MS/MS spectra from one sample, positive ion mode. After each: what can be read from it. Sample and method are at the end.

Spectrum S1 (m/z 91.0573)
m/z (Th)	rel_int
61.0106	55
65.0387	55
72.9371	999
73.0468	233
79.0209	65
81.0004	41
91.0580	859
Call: Precursor loses H2O to 73.0468. No confident formula. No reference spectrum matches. RT = 3.4 min

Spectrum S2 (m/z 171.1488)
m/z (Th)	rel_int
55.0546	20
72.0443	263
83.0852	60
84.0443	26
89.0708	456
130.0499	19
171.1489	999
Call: Ion C9H19N2O+, likely [M+H]+ of C9H18N2O; structure open. (p = 0.90). RT = 3.4 min.
Possible structures for C9H18N2O [M+H]+ (probability): 0.28 3-Cyclohexyl-1,1-dimethylurea, CN(C)C(=O)NC1CCCCC1 | 0.72 other
Peaks: 55.0546 C4H7+ (loss of C5H12N2O) | 72.0443 C3H6NO+ (loss of C6H13N) | 83.0852 C6H11+ (loss of C3H8N2O) | 84.0443 C4H6NO+ (loss of C5H13N) | 89.0708 C3H9N2O+ (loss of C6H10) | 171.1489 precursor

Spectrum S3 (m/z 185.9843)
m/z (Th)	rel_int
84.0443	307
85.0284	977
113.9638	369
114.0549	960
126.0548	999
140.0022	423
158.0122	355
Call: Reads as iron adduct ion (FeC5H8NO3+). A better scan would help confirm this. (p = 0.89). RT = 3.4 min

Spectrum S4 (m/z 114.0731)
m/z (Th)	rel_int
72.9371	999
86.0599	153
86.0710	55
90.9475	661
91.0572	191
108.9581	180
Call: No confident formula. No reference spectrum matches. RT = 3.4 min

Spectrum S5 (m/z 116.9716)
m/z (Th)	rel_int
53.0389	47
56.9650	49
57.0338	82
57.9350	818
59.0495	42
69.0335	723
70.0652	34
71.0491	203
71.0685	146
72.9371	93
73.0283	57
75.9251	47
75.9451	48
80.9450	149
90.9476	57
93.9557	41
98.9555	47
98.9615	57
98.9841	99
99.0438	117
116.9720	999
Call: Likely inorganic or metal-containing ion. A better scan would help confirm this. (p = 0.78). RT = 3.4 min

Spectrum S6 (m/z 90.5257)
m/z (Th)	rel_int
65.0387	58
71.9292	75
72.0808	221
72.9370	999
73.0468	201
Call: No confident formula. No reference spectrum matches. RT = 3.4 min

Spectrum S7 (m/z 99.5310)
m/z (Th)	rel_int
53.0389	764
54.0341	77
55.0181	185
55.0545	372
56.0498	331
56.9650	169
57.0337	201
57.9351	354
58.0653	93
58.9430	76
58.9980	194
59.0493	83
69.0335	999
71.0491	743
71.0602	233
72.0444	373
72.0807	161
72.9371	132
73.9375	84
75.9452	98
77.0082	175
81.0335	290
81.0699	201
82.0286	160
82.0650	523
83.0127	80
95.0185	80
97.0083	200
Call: No confident formula. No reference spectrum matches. RT = 3.4 min

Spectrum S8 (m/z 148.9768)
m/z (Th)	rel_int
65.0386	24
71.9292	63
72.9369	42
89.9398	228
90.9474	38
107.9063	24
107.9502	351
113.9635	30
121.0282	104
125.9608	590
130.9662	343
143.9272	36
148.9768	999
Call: Likely inorganic or metal-containing ion. (p = 0.80). RT = 3.4 min

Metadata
Organism: Homo sapiens
Material: serum (reference material SRM 909c)
Method: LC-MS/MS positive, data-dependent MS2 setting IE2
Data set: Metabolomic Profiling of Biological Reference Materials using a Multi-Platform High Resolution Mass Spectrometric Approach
Tags: Metabolomics, Biofluid
MassIVE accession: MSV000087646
